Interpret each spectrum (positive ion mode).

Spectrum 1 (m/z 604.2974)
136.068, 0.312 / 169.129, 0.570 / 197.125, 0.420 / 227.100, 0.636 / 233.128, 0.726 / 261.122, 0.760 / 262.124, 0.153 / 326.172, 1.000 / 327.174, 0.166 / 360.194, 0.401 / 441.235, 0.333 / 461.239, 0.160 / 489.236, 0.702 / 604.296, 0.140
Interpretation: [M+H]+ of C29H41N5O9; probably beta-casochemotide-1, CC(C)C(NC(=O)C1CCCN1C(=O)C(N)Cc1ccc(O)cc1)C(=O)NC(CCC(=O)O)C(=O)N1CCCC1C(=O)O or a near isomer. Eluted at 2.3 min.
Assigned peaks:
  604.296: C29H42N5O9+ precursor
  489.236: C24H33N4O7+
  233.128: C13H17N2O2+
  227.100: C5H15N4O6+
  197.125: C5H17N4O4+
Chance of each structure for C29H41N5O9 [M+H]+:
  0.73 beta-casochemotide-1, CC(C)C(NC(=O)C1CCCN1C(=O)C(N)Cc1ccc(O)cc1)C(=O)NC(CCC(=O)O)C(=O)N1CCCC1C(=O)O
  0.27 something else

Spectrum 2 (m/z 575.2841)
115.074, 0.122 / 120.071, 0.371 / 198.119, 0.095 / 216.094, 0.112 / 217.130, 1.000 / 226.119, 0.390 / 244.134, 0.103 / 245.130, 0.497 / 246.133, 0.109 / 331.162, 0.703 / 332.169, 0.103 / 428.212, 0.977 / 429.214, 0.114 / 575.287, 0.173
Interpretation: [M+H]+ of C27H38N6O8; probably NC(=O)CCC(NC(=O)C1CCCN1C(=O)C1CCCN1C(=O)C(N)Cc1ccccc1)C(=O)NC(CO)C(=O)O or a near isomer. Class: Polypeptides. Eluted at 2.3 min.
Assigned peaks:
  575.287: C27H39N6O8+ precursor
  244.134: C15H18NO2+
  226.119: C10H16N3O3+
  217.130: C8H17N4O3+
Chance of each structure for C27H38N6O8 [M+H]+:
  0.70 NC(=O)CCC(NC(=O)C1CCCN1C(=O)C1CCCN1C(=O)C(N)Cc1ccccc1)C(=O)NC(CO)C(=O)O
  0.30 something else

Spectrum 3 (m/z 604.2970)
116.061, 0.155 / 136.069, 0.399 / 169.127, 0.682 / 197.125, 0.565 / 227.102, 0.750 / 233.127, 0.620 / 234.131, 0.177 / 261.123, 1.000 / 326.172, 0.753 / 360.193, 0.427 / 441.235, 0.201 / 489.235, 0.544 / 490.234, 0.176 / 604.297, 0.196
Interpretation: C29H42N5O9+; most likely C29H41N5O9 as [M+H]+. No structure assigned. Eluted at 2.3 min.
Assigned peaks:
  604.297: C29H42N5O9+ precursor
  489.235: C24H33N4O7+
  261.123: C14H17N2O3+
  227.102: C10H15N2O4+
  197.125: C5H17N4O4+
Chance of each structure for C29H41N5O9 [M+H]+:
  0.24 beta-casochemotide-1, CC(C)C(NC(=O)C1CCCN1C(=O)C(N)Cc1ccc(O)cc1)C(=O)NC(CCC(=O)O)C(=O)N1CCCC1C(=O)O
  0.05 CC(C)C(NC(=O)C(CCC(=O)O)NC(=O)C1CCCN1C(=O)C(N)Cc1ccc(O)cc1)C(=O)N1CCCC1C(=O)O (in silico)
  0.71 something else

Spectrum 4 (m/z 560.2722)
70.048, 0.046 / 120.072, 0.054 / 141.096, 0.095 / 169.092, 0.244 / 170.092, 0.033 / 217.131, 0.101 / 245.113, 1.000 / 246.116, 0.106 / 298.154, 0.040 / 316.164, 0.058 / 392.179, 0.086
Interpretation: [M+H]+ of C27H37N5O8; probably CC(N)C(=O)N1CCCC1C(=O)NC(Cc1ccccc1)C(=O)N1CCCC1C(=O)NC(CCC(=O)O)C(=O)O or a near isomer. Eluted at 2.4 min.
Assigned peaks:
  245.113: C10H17N2O5+
Chance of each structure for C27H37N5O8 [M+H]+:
  0.75 CC(N)C(=O)N1CCCC1C(=O)NC(Cc1ccccc1)C(=O)N1CCCC1C(=O)NC(CCC(=O)O)C(=O)O
  0.25 something else

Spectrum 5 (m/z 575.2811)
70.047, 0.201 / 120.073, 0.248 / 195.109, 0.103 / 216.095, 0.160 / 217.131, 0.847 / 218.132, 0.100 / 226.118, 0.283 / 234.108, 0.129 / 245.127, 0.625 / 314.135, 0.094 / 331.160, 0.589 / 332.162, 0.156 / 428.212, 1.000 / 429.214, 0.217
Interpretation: [M+H]+ of C27H38N6O8; probably NC(=O)CCC(NC(=O)C1CCCN1C(=O)C1CCCN1C(=O)C(N)Cc1ccccc1)C(=O)NC(CO)C(=O)O or a near isomer. Class: Polypeptides. Eluted at 2.3 min.
Assigned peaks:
  234.108: C8H16N3O5+
  226.118: C10H16N3O3+
  195.109: C5H15N4O4+
Chance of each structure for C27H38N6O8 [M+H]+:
  0.72 NC(=O)CCC(NC(=O)C1CCCN1C(=O)C1CCCN1C(=O)C(N)Cc1ccccc1)C(=O)NC(CO)C(=O)O
  0.28 something else

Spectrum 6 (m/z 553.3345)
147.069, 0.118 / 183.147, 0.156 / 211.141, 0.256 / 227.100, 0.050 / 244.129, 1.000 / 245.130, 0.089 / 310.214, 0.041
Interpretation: Tentatively CC(C)CC(N)C(=O)N1CCCC1C(=O)NC(C(=O)N1CCCC1C(=O)NC(CCC(N)=O)C(=O)O)C(C)C or a related isomer (C26H44N6O7, [M+H]+). Eluted at 2.3 min.
Assigned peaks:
  244.129: C10H18N3O4+
  211.141: C6H19N4O4+
Chance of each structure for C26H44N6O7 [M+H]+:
  0.52 CC(C)CC(N)C(=O)N1CCCC1C(=O)NC(C(=O)N1CCCC1C(=O)NC(CCC(N)=O)C(=O)O)C(C)C
  0.07 CCC(C)C(N)C(=O)N1CCCC1C(=O)NC(C(=O)N1CCCC1C(=O)NC(CCC(N)=O)C(=O)O)C(C)C (in silico)
  0.41 something else

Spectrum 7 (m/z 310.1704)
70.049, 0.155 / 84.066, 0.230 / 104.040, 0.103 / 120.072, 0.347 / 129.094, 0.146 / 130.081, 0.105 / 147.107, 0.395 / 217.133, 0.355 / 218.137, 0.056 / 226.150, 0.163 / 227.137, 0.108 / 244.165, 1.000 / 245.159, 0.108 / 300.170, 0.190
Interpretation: Ion formula probably C19H21FN3+. This scan alone may not settle the call. Some main peaks are unassigned, so the spectrum may be mixed. Eluted at 2.4 min.

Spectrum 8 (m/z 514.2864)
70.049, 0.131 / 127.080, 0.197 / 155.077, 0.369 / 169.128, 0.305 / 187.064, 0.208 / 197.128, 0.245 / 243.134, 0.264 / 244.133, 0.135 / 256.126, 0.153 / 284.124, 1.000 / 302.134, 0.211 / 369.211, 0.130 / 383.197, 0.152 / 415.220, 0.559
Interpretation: C23H40N5O8+; most likely C23H39N5O8 as [M+H]+. No structure assigned. This scan alone may not settle the call. Eluted at 2.3 min.
Assigned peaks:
  415.220: C18H31N4O7+ loss of C5H9NO
  369.211: C17H29N4O5+
  284.124: C12H18N3O5+
  256.126: C6H18N5O6+
  244.133: C15H18NO2+
  243.134: C11H19N2O4+
  197.128: C10H17N2O2+

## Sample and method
Sample origin: Pseudomonas aeruginosa
Acquired on: microTOF LC
Study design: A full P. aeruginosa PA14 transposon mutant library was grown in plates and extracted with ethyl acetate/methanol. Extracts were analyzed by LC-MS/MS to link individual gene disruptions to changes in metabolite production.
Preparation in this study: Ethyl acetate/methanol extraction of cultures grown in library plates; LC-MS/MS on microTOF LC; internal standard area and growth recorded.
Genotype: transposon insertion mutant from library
Strain: PA14
Extract: ethyl acetate/methanol
Dataset: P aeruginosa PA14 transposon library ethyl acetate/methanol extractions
